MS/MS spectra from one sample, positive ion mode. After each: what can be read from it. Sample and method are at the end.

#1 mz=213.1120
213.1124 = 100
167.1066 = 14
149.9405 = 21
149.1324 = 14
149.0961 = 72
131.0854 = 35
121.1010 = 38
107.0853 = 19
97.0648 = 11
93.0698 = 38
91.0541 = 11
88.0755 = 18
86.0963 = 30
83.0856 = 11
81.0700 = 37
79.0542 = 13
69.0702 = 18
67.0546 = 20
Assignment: Losses from the precursor: CH2O2 to 167.1066, CH2O2 + H2O to 149.0961, C5H8O4 to 81.0700, C6H10O4 to 67.0546. By mass alone: 149.0961 C10H13O+, 121.1010 C9H13+, 107.0853 C8H11+, 97.0648 C6H9O+, 93.0698 C7H9+, 91.0541 C7H7+, 88.0755 C4H10NO+, 83.0856 C6H11+, 81.0700 C6H9+, 79.0542 C6H7+, 69.0702 C5H9+, 67.0546 C5H7+. Retention time: 148 s.

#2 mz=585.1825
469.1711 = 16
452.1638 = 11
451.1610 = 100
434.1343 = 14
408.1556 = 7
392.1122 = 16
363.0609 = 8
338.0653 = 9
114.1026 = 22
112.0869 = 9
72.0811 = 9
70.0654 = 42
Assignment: By mass alone: 114.1026 C5H12N3+, 112.0869 C5H10N3+, 72.0811 C4H10N+, 70.0654 C4H8N+. Often a marker: 70.0654 (proline immonium); isomers are possible. Retention time: 148 s.

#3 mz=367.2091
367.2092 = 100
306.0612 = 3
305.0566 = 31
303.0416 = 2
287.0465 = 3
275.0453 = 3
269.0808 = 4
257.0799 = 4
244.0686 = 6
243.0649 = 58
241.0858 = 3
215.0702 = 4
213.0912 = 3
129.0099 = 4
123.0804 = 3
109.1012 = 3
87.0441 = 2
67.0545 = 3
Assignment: Ion formula probably C18H32NaO6+. A better scan would help confirm this. Retention time: 149 s.

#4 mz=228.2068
183.1491 = 52 <C10H19N2O+ (C2H7N lost)>
181.1224 = 6
163.1112 = 6
156.1383 = 58 <C9H18NO+ (C3H8N2 lost)>
111.0805 = 5 <C7H11O+>
111.0439 = 6
109.1012 = 14 <C8H13+>
107.0855 = 5 <C8H11+>
72.0810 = 100 <C4H10N+>
67.0545 = 9 <C5H7+>
Assignment: Ion formula C12H26N3O+; adduct and structure open. A better scan would help confirm this. Retention time: 151 s.

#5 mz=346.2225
328.2478 = 16
310.2367 = 4
293.2094 = 7
283.1535 = 9 <C15H23O5+ (C2H9NO lost)>
227.1277 = 8 <C12H19O4+>
173.1172 = 4 <C9H17O3+>
154.1226 = 7 <C9H16NO+>
130.1226 = 100
95.0854 = 10 <C7H11+>
60.0448 = 22
Assignment: Ion formula probably C17H32NO6+. A better scan would help confirm this. Retention time: 152 s.

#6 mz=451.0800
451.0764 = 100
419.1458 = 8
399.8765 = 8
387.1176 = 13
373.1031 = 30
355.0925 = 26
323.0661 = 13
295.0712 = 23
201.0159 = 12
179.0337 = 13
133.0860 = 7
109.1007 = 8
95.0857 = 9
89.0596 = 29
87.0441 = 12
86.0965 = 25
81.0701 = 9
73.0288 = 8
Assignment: By mass alone: 133.0860 C6H13O3+, 109.1007 C8H13+, 95.0857 C7H11+, 89.0596 C4H9O2+, 87.0441 C4H7O2+, 86.0965 C5H12N+, 81.0701 C6H9+, 73.0288 C3H5O2+. Often a marker: 133.0860 (polyethylene glycol unit), 89.0596 (polyethylene glycol unit), 86.0965 (leucine or isoleucine immonium); isomers are possible. Ranked ion formulas (unconfirmed): C19H19N2O9S+ (87% of fragment height). Retention time: 152 s.

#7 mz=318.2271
301.1413 = 31
283.1532 = 24
255.1584 = 97 <C14H23O4+ (C2H9NO lost)>
227.1275 = 25
170.1175 = 26 <C9H16NO2+>
163.1122 = 22 <C11H15O+>
145.1007 = 25 <C11H13+>
135.0798 = 24 <C9H11O+>
109.0648 = 21 <C7H9O+>
95.0853 = 26 <C7H11+>
95.0493 = 25 <C6H7O+>
93.0697 = 26 <C7H9+>
86.0965 = 100 <C5H12N+>
86.0600 = 66 <C4H8NO+>
85.0286 = 70 <C4H5O2+>
79.0546 = 25 <C6H7+>
71.0497 = 22 <C4H7O+>
59.0609 = 24
Assignment: Ion formula probably C16H32NO5+. Retention time: 154 s.

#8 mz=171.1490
171.1492 = 100 <C9H19N2O+ (precursor)>
148.9771 = 32
142.1463 = 8
130.9662 = 13
130.0607 = 5
125.9608 = 7
124.9737 = 6
107.9505 = 5
106.9631 = 13
100.1122 = 15 <C6H14N+ (C3H5NO lost)>
93.0697 = 6 <C7H9+ (C2H10N2O lost)>
89.9399 = 4
89.0710 = 80 <C3H9N2O+ (C6H10 lost)>
88.9526 = 35
83.0856 = 29 <C6H11+ (C3H8N2O lost)>
72.0446 = 53 <C3H6NO+ (C6H13N lost)>
69.0703 = 8 <C5H9+>
55.0547 = 13 <C4H7+>
Assignment: C9H19N2O+; most likely C9H18N2O as [M+H]+. No structure assigned. Retention time: 154 s.
Ranked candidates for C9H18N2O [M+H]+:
  3-Cyclohexyl-1,1-dimethylurea, CN(C)C(=O)NC1CCCCC1 0.32
  1-Cyclohexyl-3-ethylurea, CCNC(=O)NC1CCCCC1 0.04
  not listed 0.64

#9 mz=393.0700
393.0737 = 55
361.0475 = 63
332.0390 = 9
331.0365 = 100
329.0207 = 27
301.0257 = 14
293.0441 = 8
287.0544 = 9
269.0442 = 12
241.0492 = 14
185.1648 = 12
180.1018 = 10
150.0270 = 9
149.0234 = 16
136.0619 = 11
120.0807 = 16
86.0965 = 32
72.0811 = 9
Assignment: By mass alone: 120.0807 C8H10N+, 86.0965 C5H12N+, 72.0811 C4H10N+. Often a marker: 120.0807 (phenylalanine immonium), 86.0965 (leucine or isoleucine immonium); isomers are possible. Retention time: 155 s.

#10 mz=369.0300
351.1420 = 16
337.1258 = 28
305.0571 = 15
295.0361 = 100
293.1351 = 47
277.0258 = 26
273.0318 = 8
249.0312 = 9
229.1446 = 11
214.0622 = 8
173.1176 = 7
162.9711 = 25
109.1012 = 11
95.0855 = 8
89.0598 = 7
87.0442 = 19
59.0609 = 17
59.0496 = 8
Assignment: By mass alone: 109.1012 C8H13+, 95.0855 C7H11+, 89.0598 C4H9O2+, 87.0442 C4H7O2+, 59.0609 C2H7N2+, 59.0496 C3H7O+. Retention time: 155 s.

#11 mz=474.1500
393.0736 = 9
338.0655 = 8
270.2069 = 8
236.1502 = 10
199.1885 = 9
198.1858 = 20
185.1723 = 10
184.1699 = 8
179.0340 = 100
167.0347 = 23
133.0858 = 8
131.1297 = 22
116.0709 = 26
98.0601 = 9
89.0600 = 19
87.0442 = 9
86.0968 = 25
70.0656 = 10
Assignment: By mass alone: 131.1297 C5H15N4+, 116.0709 C5H10NO2+, 98.0601 C5H8NO+, 89.0600 C4H9O2+, 87.0442 C4H7O2+, 86.0968 C5H12N+, 70.0656 C4H8N+. Often a marker: 89.0600 (polyethylene glycol unit), 86.0968 (leucine or isoleucine immonium); isomers are possible. Ranked ion formulas (unconfirmed): C22H24N3O9+ (82% of fragment height). Retention time: 156 s.

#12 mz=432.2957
432.2957 = 34 <C22H42NO7+ (precursor)>
414.2853 = 17 <C22H40NO6+ (H2O lost)>
293.2106 = 13
288.1798 = 17 <C14H26NO5+>
252.1593 = 7
246.1696 = 7 <C12H24NO4+>
217.1634 = 6
216.1595 = 100 <C11H22NO3+>
198.1488 = 84 <C11H20NO2+>
146.0811 = 51 <C6H12NO3+>
133.0856 = 6 <C6H13O3+>
130.1227 = 11 <C7H16NO+>
128.0705 = 17 <C6H10NO2+>
104.0705 = 6 <C4H10NO2+>
98.0600 = 10 <C5H8NO+>
89.0598 = 7 <C4H9O2+>
87.0440 = 17 <C4H7O2+>
86.0601 = 20 <C4H8NO+>
Assignment: Ion formula probably C22H42NO7+. Retention time: 157 s.

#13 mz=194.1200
194.1174 = 100 <C11H16NO2+ (precursor)>
167.1060 = 3 <C10H15O2+ (HCN lost)>
149.0961 = 2 <C10H13O+ (CH3NO lost)>
135.0440 = 60 <C8H7O2+ (C3H9N lost)>
133.1010 = 3 <C10H13+ (CH3NO2 lost)>
133.0856 = 3
89.0597 = 12
81.0336 = 2 <C5H5O+>
58.0656 = 16 <C3H8N+>
Assignment: C11H16NO2+; most likely C11H15NO2 as [M+H]+. No structure assigned. Retention time: 157 s.
Ranked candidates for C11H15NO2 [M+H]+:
  Butyl 4-aminobenzoate, CCCCOC(=O)c1ccc(N)cc1 0.20
  pentyl pyridine-4-carboxylate, CCCCCOC(=O)c1ccncc1 0.04
  not listed 0.76

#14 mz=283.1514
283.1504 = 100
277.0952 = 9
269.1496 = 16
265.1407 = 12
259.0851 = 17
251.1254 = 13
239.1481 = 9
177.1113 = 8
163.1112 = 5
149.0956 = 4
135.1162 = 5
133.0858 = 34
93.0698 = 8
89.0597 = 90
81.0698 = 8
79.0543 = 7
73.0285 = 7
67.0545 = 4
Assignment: Losses from the precursor: H2O to 265.1407, CH4O to 251.1254. By mass alone: 135.1162 C10H15+, 93.0698 C7H9+, 89.0597 C4H9O2+, 81.0698 C6H9+, 79.0543 C6H7+, 73.0285 C3H5O2+. Often a marker: 89.0597 (polyethylene glycol unit); isomers are possible. Ranked ion formulas (unconfirmed): C13H24NaO5+ (75% of fragment height). Retention time: 158 s.

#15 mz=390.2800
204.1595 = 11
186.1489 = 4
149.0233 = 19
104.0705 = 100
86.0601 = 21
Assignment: By mass alone: 104.0705 C4H10NO2+, 86.0601 C4H8NO+. Retention time: 158 s.

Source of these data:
Source given for the study: environmental samples
Mass spectrometer: Q Exactive
Preparation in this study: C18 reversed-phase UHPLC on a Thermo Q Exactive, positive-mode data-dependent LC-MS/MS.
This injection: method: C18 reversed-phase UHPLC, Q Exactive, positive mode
Study: EMP 500 Metabolomics
